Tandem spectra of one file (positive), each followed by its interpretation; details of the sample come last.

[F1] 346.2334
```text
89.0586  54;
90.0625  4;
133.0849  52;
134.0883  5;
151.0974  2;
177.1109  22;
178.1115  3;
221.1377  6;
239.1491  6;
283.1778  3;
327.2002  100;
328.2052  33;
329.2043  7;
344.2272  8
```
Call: Tentative composition C14H34NO8+. The selected precursor is its M+2 isotope peak. tR 2.4 min.

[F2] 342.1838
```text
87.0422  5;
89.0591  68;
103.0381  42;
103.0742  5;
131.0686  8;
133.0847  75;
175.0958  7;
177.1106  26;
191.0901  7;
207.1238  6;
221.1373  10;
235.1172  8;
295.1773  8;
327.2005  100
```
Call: Probably not a sample metabolite as such: magnesium adduct ion, MgC18H28N3S+. tR 2.4 min.

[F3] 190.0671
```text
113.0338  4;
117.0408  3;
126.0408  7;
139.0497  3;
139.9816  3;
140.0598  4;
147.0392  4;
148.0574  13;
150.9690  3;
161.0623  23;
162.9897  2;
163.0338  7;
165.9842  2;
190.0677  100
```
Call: Neutral losses: C2H2O to 148.0574. Fragments with one fitting formula: 113.0338 C4H5N2O2+. No confident formula. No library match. tR 2.4 min.

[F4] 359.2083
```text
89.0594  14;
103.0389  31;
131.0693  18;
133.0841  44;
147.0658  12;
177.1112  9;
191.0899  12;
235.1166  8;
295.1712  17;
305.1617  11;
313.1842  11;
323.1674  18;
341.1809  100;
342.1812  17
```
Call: Probably not a sample metabolite as such: magnesium adduct ion, MgC17H35O4S+. tR 2.4 min.

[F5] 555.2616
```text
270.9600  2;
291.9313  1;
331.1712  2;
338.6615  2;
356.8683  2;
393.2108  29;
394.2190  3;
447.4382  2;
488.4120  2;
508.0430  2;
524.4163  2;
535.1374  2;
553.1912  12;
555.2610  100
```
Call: Tentative composition C22H44NaO14+. A better scan would help confirm this. tR 2.4 min.
Assigned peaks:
- 555.2610 precursor
- 331.1712 C14H28NaO7+
Possible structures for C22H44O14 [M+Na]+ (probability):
- OCCOCCOCCOCCOCCOCCOCCOCCOC1OC(CO)C(O)C(O)C1O (in silico) (0.11)
- not listed (0.89)

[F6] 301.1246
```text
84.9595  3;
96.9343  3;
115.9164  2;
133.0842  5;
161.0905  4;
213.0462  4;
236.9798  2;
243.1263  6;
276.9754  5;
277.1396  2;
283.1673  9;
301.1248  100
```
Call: Tentative composition C12H22NaO7+. Another ion of the same compound would help confirm this. tR 2.5 min.

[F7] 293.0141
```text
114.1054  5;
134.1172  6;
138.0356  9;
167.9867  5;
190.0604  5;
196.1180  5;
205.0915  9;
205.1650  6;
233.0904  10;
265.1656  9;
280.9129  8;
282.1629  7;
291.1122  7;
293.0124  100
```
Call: Composition C9H10N4NaO2S2+; not identified further. Another ion of the same compound would help confirm this. tR 2.5 min.

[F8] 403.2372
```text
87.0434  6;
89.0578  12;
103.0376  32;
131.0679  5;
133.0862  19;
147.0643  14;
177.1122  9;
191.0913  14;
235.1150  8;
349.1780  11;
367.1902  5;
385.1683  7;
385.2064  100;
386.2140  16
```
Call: Probably not a sample metabolite as such: magnesium adduct ion, MgC14H36N4O6Na+. tR 2.5 min.

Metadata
Organism: Homo sapiens
Instrument: maXis
Preparation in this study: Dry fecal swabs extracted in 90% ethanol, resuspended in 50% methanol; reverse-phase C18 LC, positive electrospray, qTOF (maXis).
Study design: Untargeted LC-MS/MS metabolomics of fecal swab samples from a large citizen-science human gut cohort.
Material: feces
Clinical group: unhealthy (not otherwise specified)
Extract: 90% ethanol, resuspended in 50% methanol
Project: AmericanGut3K dataset
Tags: Fecal
